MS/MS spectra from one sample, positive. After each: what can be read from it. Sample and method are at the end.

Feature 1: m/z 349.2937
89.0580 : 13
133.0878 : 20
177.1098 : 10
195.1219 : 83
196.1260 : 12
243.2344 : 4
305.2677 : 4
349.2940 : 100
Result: C19H41O5+; most likely C19H40O5 as [M+H]+. No structure assigned. This scan alone may not settle the call. Confidence 0.87. Observed at 6.3 min.
Ranked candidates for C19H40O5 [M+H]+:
- 2-[2-[2-(2-undecoxyethoxy)ethoxy]ethoxy]ethanol, CCCCCCCCCCCOCCOCCOCCOCCO, p=0.30
- 2-[2-[2-[2-(2-methyldecoxy)ethoxy]ethoxy]ethoxy]ethanol, CCCCCCCCC(C)COCCOCCOCCOCCO, p=0.05
- 2-[2-[2-[2-(3-methyldecoxy)ethoxy]ethoxy]ethoxy]ethanol, CCCCCCCC(C)CCOCCOCCOCCOCCO, p=0.05
- 2-[2-[2-(2-undecan-5-yloxyethoxy)ethoxy]ethoxy]ethanol, CCCCCCC(CCCC)OCCOCCOCCOCCO, p=0.05
- none of these, p=0.55
Fragment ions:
- 195.1219 C8H19O5+ (C11H22 lost)
- 305.2677 C17H37O4+ (C2H4O lost)
- 349.2940 C19H41O5+ precursor

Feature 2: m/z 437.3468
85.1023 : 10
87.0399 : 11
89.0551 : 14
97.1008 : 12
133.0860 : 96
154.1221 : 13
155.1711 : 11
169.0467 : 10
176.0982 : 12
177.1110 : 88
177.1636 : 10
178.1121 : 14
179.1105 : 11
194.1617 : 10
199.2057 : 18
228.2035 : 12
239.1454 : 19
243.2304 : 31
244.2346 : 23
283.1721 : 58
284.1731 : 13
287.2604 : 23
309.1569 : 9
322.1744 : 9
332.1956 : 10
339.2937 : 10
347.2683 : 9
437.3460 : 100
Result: Tentative composition C23H49O7+. Observed at 6.3 min.

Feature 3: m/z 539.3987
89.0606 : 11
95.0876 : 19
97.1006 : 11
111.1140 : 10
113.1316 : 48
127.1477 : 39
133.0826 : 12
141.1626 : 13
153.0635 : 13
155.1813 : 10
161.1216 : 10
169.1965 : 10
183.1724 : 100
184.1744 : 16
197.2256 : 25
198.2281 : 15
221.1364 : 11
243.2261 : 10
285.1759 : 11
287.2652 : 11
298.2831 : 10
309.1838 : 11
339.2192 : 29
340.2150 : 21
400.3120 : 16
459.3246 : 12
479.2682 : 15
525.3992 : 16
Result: Low-mass fragments fit 141.1626 C10H21+, 127.1477 C9H19+, 113.1316 C8H17+, 97.1006 C7H13+, 89.0606 C4H9O2+. Observed at 6.3 min.

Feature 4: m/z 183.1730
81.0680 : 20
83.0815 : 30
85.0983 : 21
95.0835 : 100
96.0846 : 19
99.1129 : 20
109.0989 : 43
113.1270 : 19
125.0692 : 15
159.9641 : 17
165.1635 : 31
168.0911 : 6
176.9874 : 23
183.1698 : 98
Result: Neutral losses: H2O to 165.1635. Low-mass fragments fit 165.1635 C12H21+. Observed at 6.3 min.

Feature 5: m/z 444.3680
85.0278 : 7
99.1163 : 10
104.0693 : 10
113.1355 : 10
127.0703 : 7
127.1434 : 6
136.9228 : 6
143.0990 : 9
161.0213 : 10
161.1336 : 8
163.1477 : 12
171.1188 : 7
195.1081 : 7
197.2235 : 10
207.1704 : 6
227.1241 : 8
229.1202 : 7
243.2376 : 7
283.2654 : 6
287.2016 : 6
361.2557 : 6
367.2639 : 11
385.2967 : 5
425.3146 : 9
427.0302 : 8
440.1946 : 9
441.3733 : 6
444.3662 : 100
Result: Tentative composition C25H50NO5+. This scan alone may not settle the call. Observed at 6.3 min.

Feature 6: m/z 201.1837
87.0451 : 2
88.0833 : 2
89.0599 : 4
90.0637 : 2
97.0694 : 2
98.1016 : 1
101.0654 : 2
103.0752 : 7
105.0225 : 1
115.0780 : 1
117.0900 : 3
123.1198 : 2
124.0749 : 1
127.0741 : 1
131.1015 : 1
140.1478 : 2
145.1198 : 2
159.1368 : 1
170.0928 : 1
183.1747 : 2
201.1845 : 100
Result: C12H25O2+; most likely C12H24O2 as [M+H]+. No structure assigned. Observed at 6.3 min.

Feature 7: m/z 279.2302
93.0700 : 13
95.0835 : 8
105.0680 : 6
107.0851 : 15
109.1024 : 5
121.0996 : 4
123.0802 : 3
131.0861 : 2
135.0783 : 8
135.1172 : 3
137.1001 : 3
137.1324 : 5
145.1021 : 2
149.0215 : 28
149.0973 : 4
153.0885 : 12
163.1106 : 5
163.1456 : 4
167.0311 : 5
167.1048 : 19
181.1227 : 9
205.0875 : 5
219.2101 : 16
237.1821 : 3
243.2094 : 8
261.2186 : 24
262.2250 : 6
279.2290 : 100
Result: The ion is C18H31O2+. This scan alone may not settle the call. Observed at 6.3 min.

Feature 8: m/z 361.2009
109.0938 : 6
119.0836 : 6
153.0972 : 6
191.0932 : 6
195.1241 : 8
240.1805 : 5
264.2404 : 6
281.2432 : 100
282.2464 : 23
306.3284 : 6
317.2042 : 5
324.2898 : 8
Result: Tentative composition C21H29O5+. This ion alone may not settle the call. Some main peaks are unassigned, so the spectrum may be mixed. Observed at 6.3 min.

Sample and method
Sample origin: Homo sapiens
Mass spectrometer: maXis
Preparation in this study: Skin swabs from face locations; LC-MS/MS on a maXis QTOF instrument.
Run details: treatment: Colgate facial cleanser; time: day 1, 0 hours after first use; material: facial skin swab
Study: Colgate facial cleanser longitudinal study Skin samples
